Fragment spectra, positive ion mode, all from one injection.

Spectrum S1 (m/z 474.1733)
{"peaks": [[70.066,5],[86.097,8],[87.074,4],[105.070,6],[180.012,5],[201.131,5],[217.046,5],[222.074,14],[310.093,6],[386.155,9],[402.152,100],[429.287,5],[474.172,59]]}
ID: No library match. No formula scored well. Fragments with one fitting formula: 105.070 C8H9+, 86.097 C5H12N+. Elutes at 12.9 min.

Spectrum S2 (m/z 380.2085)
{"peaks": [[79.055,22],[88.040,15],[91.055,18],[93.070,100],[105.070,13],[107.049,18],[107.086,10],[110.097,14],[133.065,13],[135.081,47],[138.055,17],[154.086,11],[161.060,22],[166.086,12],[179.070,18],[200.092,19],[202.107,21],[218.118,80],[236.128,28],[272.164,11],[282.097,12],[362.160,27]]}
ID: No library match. No formula scored well. Fragments with one fitting formula: 154.086 C8H12NO2+, 138.055 C7H8NO2+, 135.081 C9H11O+, 110.097 C7H12N+, 107.086 C8H11+, 107.049 C7H7O+, 105.070 C8H9+, 93.070 C7H9+, 91.055 C7H7+, 88.040 C3H6NO2+, 79.055 C6H7+. Commonly read as 91.055 (benzyl or tropylium), though other structures fit. Elutes at 12.9 min.

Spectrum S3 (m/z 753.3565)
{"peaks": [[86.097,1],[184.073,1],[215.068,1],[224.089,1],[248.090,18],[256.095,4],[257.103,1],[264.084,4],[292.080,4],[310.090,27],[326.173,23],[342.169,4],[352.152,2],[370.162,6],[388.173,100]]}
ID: Ion C38H54N2NaO12+, likely [2M+Na]+ of C19H27NO6; structure open. This ion alone may not settle the call. Elutes at 13.0 min.
Peak assignments: 388.173 C19H27NNaO6+; 370.162 C19H25NNaO5+; 326.173 C18H25NNaO3+; 310.090 C12H17NNaO7+; 248.090 C11H15NNaO4+

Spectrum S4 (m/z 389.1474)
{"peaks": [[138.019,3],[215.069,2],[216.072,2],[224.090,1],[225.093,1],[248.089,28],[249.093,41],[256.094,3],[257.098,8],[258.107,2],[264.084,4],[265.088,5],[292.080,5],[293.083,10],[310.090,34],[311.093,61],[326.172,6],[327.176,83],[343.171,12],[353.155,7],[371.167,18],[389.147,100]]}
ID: Tentative composition C21H22N2NaO4+. This ion alone may not settle the call. Elutes at 13.0 min.

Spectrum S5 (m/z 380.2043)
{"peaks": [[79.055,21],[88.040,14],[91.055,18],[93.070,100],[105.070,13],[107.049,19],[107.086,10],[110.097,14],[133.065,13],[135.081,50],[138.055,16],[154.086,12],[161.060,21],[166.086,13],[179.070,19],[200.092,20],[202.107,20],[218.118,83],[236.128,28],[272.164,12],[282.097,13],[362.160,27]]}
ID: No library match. No formula scored well. Fragments with one fitting formula: 154.086 C8H12NO2+, 138.055 C7H8NO2+, 135.081 C9H11O+, 110.097 C7H12N+, 107.086 C8H11+, 107.049 C7H7O+, 105.070 C8H9+, 93.070 C7H9+, 91.055 C7H7+, 88.040 C3H6NO2+, 79.055 C6H7+. Commonly read as 91.055 (benzyl or tropylium), though other structures fit. Elutes at 13.0 min.

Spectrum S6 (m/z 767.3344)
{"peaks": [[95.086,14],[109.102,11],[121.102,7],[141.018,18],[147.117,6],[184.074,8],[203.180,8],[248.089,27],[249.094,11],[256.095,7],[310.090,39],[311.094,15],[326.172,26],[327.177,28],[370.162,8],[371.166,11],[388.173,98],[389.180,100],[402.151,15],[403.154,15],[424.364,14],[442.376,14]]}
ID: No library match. No formula scored well. Fragments with one fitting formula: 147.117 C11H15+, 121.102 C9H13+, 109.102 C8H13+, 95.086 C7H11+. Elutes at 13.1 min.

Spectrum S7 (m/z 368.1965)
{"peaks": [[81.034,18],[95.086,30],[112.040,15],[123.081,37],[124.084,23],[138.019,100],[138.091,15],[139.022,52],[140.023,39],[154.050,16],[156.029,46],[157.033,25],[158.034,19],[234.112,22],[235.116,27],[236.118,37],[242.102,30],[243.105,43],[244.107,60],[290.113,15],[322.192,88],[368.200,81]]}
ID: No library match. No formula scored well. Precursor loses CH2O2 to 322.192. Fragments with one fitting formula: 154.050 C7H8NO3+, 138.091 C8H12NO+, 123.081 C8H11O+, 112.040 C5H6NO2+, 95.086 C7H11+, 81.034 C5H5O+. Elutes at 13.1 min.

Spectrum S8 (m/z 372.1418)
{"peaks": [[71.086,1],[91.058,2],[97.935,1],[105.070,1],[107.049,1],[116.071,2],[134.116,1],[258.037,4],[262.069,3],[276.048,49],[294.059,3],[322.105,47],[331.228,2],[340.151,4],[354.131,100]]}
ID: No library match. Candidate ion formulas, none certain: C18H23NNaO6+ (score 0.57, explains 79%); C13H27NO9P+ (score 0.36, explains 79%). If right, neutral C18H23NO6, [M+Na]+. Assuming C18H23NNaO6+: main product ions: 354.131 C18H21NNaO5+, 276.048 C11H11NNaO6+. Precursor loses H2O to 354.131. Elutes at 13.1 min.

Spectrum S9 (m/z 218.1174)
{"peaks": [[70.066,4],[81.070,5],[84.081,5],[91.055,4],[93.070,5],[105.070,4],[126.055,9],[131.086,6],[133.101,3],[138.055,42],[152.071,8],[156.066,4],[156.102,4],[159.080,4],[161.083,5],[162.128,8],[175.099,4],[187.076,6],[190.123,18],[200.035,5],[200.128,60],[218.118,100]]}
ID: Tentative composition C13H16NO2+. Elutes at 13.2 min.
Peak assignments: 218.118 precursor; 190.123 C12H16NO+ (loss of CO); 187.076 C12H11O2+ (loss of CH5N); 162.128 C11H16N+ (loss of C2O2); 159.080 C11H11O+ (loss of C2H5NO); 152.071 C8H10NO2+ (loss of C5H6); 138.055 C7H8NO2+ (loss of C6H8); 133.101 C10H13+ (loss of C3H3NO2); 131.086 C10H11+ (loss of C3H5NO2); 126.055 C6H8NO2+ (loss of C7H8); 105.070 C8H9+ (loss of C5H7NO2); 93.070 C7H9+ (loss of C6H7NO2); 91.055 C7H7+ (loss of C6H9NO2); 84.081 C5H10N+ (loss of C8H6O2); 81.070 C6H9+ (loss of C7H7NO2); 70.066 C4H8N+ (loss of C9H8O2)

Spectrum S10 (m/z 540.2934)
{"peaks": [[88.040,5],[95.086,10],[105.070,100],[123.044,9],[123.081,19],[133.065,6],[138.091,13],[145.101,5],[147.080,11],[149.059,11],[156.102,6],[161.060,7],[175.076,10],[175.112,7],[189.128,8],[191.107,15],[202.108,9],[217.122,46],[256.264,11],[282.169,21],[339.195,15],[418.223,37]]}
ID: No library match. Candidate ion formulas, none certain: C24H47NO10P+ (score 0.59, explains 96%); C29H43NNaO7+ (score 0.09, explains 96%). Assuming C24H47NO10P+: main product ions: 418.223 C23H32NO6+, 339.195 C15H32O6P+, 282.169 C15H24NO4+, 256.264 C16H34NO+, 217.122 C14H17O2+, 202.108 C9H16NO4+, 191.107 C12H15O2+, 189.128 C13H17O+, 175.112 C12H15O+, 175.076 C11H11O2+, 161.060 C10H9O2+, 156.102 C8H14NO2+, 149.059 C9H9O2+, 147.080 C10H11O+, 145.101 C11H13+, 138.091 C8H12NO+, 133.065 C9H9O+, 123.081 C8H11O+, 123.044 C7H7O2+, 105.070 C8H9+, 95.086 C7H11+, 88.040 C3H6NO2+. Elutes at 13.3 min.

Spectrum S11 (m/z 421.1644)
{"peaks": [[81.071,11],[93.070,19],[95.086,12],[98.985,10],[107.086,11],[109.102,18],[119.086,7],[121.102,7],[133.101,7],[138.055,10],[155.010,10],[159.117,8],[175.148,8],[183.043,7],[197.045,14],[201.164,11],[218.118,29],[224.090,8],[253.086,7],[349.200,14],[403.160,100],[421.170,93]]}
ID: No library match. No formula scored well. Fragments with one fitting formula: 159.117 C12H15+, 138.055 C7H8NO2+, 133.101 C10H13+, 121.102 C9H13+, 119.086 C9H11+, 109.102 C8H13+, 107.086 C8H11+, 95.086 C7H11+, 93.070 C7H9+, 81.071 C6H9+. Elutes at 13.6 min.

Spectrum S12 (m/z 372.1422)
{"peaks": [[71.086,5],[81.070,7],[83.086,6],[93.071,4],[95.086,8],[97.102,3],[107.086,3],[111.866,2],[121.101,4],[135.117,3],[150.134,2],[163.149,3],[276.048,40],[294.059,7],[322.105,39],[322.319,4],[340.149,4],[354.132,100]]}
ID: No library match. Candidate ion formulas, none certain: C18H23NNaO6+ (score 0.50, explains 74%); C13H27NO9P+ (score 0.24, explains 74%); C15H27KNO7+ (score 0.23, explains 74%). If right, neutral C18H23NO6, [M+Na]+. Assuming C18H23NNaO6+: fragment formulas: 354.132 C18H21NNaO5+, 276.048 C11H11NNaO6+, 95.086 C7H11+, 83.086 C6H11+, 81.070 C6H9+, 71.086 C5H11+. Precursor loses H2O to 354.132. Elutes at 13.6 min.

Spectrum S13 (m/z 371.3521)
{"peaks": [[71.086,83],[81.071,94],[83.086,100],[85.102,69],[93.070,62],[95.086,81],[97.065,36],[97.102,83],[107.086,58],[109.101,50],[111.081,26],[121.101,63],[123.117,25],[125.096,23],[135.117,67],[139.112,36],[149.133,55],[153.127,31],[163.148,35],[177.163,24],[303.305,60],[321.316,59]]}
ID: Ion C23H47O3+, likely [M+H]+ of C23H46O3; structure open. Likely class: Fatty Acyls. Elutes at 13.6 min.
Peak assignments: 321.316 C22H41O+ (loss of CH6O2); 303.305 C22H39+ (loss of CH8O3); 177.163 C13H21+ (loss of C10H26O3); 163.148 C12H19+; 153.127 C10H17O+; 149.133 C11H17+; 139.112 C9H15O+; 135.117 C10H15+; 125.096 C8H13O+; 123.117 C9H15+; 121.101 C9H13+; 111.081 C7H11O+; 109.101 C8H13+; 107.086 C8H11+; 97.102 C7H13+; 97.065 C6H9O+; 95.086 C7H11+; 93.070 C7H9+; 85.102 C6H13+; 83.086 C6H11+; 81.071 C6H9+; 71.086 C5H11+
Chance of each structure for C23H46O3 [M+H]+: 0.05 methyl 12-hydroxydocosanoate, CCCCCCCCCCC(O)CCCCCCCCCCC(=O)OC; 0.04 methyl 11-hydroxydocosanoate, CCCCCCCCCCCC(O)CCCCCCCCCC(=O)OC; 0.04 methyl 10-hydroxydocosanoate, CCCCCCCCCCCCC(O)CCCCCCCCC(=O)OC; 0.03 methyl 5-hydroxydocosanoate, CCCCCCCCCCCCCCCCCC(O)CCCC(=O)OC; 0.84 something else

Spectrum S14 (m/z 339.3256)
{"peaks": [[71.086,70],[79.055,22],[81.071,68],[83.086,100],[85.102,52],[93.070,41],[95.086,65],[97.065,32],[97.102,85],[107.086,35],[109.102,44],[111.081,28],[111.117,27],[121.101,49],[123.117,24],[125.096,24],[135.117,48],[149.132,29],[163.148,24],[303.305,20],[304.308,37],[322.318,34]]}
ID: Tentatively the lipid FA 18:1 ester of butanol (C22H42O2, [M+H]+). Elutes at 13.7 min.
Peak assignments: 303.305 C22H39+ (loss of 2 H2O); 163.148 C12H19+ (loss of C10H24O2); 149.132 C11H17+ (loss of C11H26O2); 135.117 C10H15+; 125.096 C8H13O+; 123.117 C9H15+; 121.101 C9H13+; 111.117 C8H15+; 111.081 C7H11O+; 109.102 C8H13+; 107.086 C8H11+; 97.102 C7H13+; 97.065 C6H9O+; 95.086 C7H11+; 93.070 C7H9+; 85.102 C6H13+; 83.086 C6H11+; 81.071 C6H9+; 79.055 C6H7+; 71.086 C5H11+

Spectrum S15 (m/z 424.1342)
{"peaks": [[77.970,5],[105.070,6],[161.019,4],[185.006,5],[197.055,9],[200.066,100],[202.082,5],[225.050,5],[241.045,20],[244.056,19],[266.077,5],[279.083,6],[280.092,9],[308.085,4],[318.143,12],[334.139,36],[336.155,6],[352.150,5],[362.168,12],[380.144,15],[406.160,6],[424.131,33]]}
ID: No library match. No formula scored well. Precursor loses CO2 to 380.144. Fragments with one fitting formula: 105.070 C8H9+. Elutes at 13.7 min.

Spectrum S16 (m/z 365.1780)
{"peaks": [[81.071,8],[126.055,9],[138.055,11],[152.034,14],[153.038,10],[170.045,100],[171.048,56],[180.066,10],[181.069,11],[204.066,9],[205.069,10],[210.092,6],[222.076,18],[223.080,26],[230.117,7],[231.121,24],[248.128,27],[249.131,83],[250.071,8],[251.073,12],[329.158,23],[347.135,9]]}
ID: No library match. No formula scored well. Precursor loses 2 H2O to 329.158. Fragments with one fitting formula: 138.055 C7H8NO2+, 126.055 C6H8NO2+, 81.071 C6H9+. Elutes at 13.7 min.

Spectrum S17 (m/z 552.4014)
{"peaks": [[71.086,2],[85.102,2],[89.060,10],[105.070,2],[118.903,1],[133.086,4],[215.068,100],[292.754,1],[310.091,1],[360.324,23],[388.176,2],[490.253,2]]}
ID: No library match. Candidate ion formulas, none certain: C28H59NO7P+ (score 0.63, explains 75%). If right, neutral C28H58NO7P, [M+H]+. Fragments with one fitting formula: 89.060 C4H9O2+. Elutes at 13.9 min.

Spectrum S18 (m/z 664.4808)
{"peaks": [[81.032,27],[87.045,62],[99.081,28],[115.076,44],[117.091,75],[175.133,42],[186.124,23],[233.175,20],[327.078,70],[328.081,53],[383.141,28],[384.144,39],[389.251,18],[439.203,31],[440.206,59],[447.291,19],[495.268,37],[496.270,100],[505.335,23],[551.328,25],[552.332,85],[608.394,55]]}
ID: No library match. No formula scored well. Fragments with one fitting formula: 117.091 C6H13O2+, 115.076 C6H11O2+, 99.081 C6H11O+, 87.045 C4H7O2+. Elutes at 14.0 min.

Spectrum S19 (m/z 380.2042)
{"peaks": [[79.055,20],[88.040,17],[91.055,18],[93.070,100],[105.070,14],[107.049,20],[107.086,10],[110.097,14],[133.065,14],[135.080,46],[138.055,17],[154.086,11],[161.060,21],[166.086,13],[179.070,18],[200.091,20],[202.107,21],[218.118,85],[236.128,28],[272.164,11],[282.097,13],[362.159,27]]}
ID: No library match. No formula scored well. Fragments with one fitting formula: 154.086 C8H12NO2+, 138.055 C7H8NO2+, 135.080 C9H11O+, 110.097 C7H12N+, 107.086 C8H11+, 107.049 C7H7O+, 105.070 C8H9+, 93.070 C7H9+, 91.055 C7H7+, 88.040 C3H6NO2+, 79.055 C6H7+. Commonly read as 91.055 (benzyl or tropylium), though other structures fit. Elutes at 14.1 min.

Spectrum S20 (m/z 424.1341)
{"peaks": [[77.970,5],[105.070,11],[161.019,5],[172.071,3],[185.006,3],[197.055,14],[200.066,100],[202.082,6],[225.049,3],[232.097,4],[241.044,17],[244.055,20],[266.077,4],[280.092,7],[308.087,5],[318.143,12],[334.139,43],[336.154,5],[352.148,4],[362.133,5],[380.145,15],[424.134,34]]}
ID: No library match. Candidate ion formulas, none certain: C20H27NO5PS+ (score 0.08, explains 91%). Precursor loses CO2 to 380.145. Fragments with one fitting formula: 105.070 C8H9+. Elutes at 14.1 min.

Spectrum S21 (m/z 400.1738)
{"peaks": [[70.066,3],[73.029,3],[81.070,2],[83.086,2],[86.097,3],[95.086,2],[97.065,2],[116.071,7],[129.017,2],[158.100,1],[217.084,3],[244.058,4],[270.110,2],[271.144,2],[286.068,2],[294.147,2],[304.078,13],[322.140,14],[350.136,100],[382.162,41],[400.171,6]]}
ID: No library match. Candidate ion formulas, none certain: C20H27NNaO6+ (score 0.11, explains 76%). Fragments with one fitting formula: 116.071 C5H10NO2+. Elutes at 14.1 min.

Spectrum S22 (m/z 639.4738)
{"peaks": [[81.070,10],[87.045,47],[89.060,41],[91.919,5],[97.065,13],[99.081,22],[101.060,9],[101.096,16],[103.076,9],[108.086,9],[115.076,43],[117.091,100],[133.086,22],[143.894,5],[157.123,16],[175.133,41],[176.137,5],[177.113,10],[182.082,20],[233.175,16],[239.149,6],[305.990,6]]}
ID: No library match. No formula scored well. Fragments with one fitting formula: 157.123 C9H17O2+, 133.086 C6H13O3+, 117.091 C6H13O2+, 115.076 C6H11O2+, 103.076 C5H11O2+, 101.096 C6H13O+, 101.060 C5H9O2+, 99.081 C6H11O+, 97.065 C6H9O+, 89.060 C4H9O2+, 87.045 C4H7O2+, 81.070 C6H9+. Commonly read as 133.086 (polyethylene glycol unit), 89.060 (polyethylene glycol unit), though other structures fit. Elutes at 14.3 min.

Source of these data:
Instrument: Q Exactive
Medium: SY
Run type: medium control
Extract: PBS
Dataset: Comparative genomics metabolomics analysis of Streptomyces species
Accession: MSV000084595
